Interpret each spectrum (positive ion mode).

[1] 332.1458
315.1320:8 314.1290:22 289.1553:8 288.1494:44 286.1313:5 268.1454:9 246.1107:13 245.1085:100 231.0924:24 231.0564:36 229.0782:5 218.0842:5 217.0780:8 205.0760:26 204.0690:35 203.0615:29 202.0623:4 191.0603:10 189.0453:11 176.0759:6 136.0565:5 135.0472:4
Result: C17H19FN3O3+; most likely C17H18FN3O3 as [M+H]+. No structure assigned. Estimated probability 0.80. Eluted at 2.9 min.
Peaks:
136.0565: C8H7FN+
189.0453: C10H6FN2O+
191.0603: C10H8FN2O+
217.0780: C12H10FN2O+
229.0782: C13H10FN2O+
231.0564: C12H8FN2O2+
286.1313: C16H17FN3O+ (loss of CH2O2)
288.1494: C16H19FN3O+ (loss of CO2)
314.1290: C17H17FN3O2+ (loss of H2O)

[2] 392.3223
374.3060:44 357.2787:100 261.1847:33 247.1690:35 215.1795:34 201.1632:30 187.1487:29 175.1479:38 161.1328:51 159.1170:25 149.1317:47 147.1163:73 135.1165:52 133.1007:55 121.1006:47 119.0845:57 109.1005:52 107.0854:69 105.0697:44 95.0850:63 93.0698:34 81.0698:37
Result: Best ion formula, uncertain: C24H42NO3+. A better scan would help confirm this. Estimated probability 0.78. Eluted at 4.8 min.
Possible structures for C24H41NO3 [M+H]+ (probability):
CC(CCC(=O)O)C1CCC2C3C(O)CC4CC(N)CCC4(C)C3CCC12C, p=0.08
CC(CCC(=O)O)C1CCC2C3CCC4CC(N)CCC4(C)C3CC(O)C12C, p=0.06
other, p=0.86
Peaks:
81.0698: C6H9+
93.0698: C7H9+
95.0850: C7H11+
105.0697: C8H9+
107.0854: C8H11+
109.1005: C8H13+
119.0845: C9H11+
121.1006: C9H13+
133.1007: C10H13+
135.1165: C10H15+
147.1163: C11H15+
149.1317: C11H17+
159.1170: C12H15+
161.1328: C12H17+
175.1479: C13H19+
187.1487: C14H19+
201.1632: C15H21+
215.1795: C16H23+
247.1690: C16H23O2+
261.1847: C17H25O2+
357.2787: C24H37O2+ (loss of H2O + NH3)
374.3060: C24H40NO2+ (loss of H2O)

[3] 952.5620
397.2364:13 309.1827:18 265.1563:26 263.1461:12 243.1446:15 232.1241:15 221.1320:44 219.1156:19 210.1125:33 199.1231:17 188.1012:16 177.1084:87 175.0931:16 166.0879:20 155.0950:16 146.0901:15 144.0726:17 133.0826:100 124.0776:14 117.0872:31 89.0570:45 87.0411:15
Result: The ion is C52H83KNO12+. This ion alone may not settle the call. Much of the strong signal is not assigned to this ion. Eluted at 5.0 min.

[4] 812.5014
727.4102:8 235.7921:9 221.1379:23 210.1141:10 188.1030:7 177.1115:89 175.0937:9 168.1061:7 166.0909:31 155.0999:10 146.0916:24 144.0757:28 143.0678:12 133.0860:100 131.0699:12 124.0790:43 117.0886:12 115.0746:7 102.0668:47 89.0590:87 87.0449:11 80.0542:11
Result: [M+NH4]+ of C36H74O16S; probably CCCCCCCCCCCCOCCOCCOCCOCCOCCOCCOCCOCCOCCOCCOCCOCCOS(=O)(=O)O or a near isomer. Estimated probability 0.70. Eluted at 5.2 min.
Possible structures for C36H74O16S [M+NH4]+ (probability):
CCCCCCCCCCCCOCCOCCOCCOCCOCCOCCOCCOCCOCCOCCOCCOCCOS(=O)(=O)O, p=0.70
other, p=0.30
Peaks:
87.0449: C4H7O2+
89.0590: C4H9O2+
115.0746: C6H11O2+
117.0886: C6H13O2+
131.0699: C6H11O3+
133.0860: C6H13O3+
143.0678: C7H11O3+
175.0937: C8H15O4+
210.1141: C8H20NO3S+
221.1379: C10H21O5+

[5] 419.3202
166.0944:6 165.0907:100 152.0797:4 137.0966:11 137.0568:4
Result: C26H43O4+; most likely C26H42O4 as [M+H]+. No structure assigned. Estimated probability 0.76. Eluted at 7.9 min.
Possible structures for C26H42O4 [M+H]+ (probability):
11'-Carboxy-alpha-chromanol, Cc1c(C)c2c(c(C)c1O)CCC(C)(CCCC(C)CCCC(C)CCC(=O)O)O2, p=0.50
CCCCCCOCCCCCCC(=O)C1(C)CCc2c(C)c(O)c(C)c(C)c2O1, p=0.03
other, p=0.47
Peaks:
137.0966: C9H13O+
165.0907: C10H13O2+

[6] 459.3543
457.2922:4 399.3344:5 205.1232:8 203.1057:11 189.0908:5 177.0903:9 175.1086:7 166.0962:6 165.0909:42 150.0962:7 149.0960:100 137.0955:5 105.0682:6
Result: C29H47O4+; most likely C29H46O4 as [M+H]+. No structure assigned. A better scan would help confirm this. Estimated probability 0.71. Eluted at 8.3 min.
Possible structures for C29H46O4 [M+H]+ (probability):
CC(=CCCC(C)CCCC(C)CCCC1(C)CCc2c(C)c(O)c(C)c(C)c2O1)C(=O)O (in silico), p=0.10
Cc1c(C)c2c(c(C=O)c1O)CCC(C)(C(=O)CCC(C)CCCC(C)CCCC(C)C)O2, p=0.07
other, p=0.83
Peaks:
105.0682: C8H9+
137.0955: C9H13O+
149.0960: C10H13O+
165.0909: C10H13O2+
177.0903: C11H13O2+
189.0908: C12H13O2+
203.1057: C13H15O2+
205.1232: C13H17O2+

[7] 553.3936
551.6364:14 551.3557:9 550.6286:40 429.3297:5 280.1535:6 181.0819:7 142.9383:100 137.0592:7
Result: The ion is C33H54NaO5+. This ion alone may not settle the call. Much of the strong signal is not assigned to this ion. Eluted at 10.1 min.

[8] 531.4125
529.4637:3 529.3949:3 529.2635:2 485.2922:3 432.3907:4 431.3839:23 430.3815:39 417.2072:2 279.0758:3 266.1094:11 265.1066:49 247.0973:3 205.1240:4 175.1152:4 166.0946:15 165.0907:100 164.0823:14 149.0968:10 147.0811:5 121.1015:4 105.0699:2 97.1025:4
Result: [M+H]+ of C33H54O5; probably vitamin e succinate, Cc1c(C)c2c(c(C)c1OC(=O)CCC(=O)O)CCC(C)(CCCC(C)CCCC(C)CCCC(C)C)O2 or a near isomer. Estimated probability 0.89. Eluted at 10.1 min.
Possible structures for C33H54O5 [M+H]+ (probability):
vitamin e succinate, Cc1c(C)c2c(c(C)c1OC(=O)CCC(=O)O)CCC(C)(CCCC(C)CCCC(C)CCCC(C)C)O2, p=0.89
other, p=0.11
Peaks:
121.1015: C9H13+
147.0811: C10H11O+
149.0968: C10H13O+
165.0907: C10H13O2+
265.1066: C14H17O5+
431.3839: C29H51O2+

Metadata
Organism or sample type: Homo sapiens
Acquired on: maXis
Preparation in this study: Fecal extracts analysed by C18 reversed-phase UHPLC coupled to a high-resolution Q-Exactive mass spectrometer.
Clinical group: ulcerative colitis
Material: feces
Project: IBD Severity Part 2 Human Samples
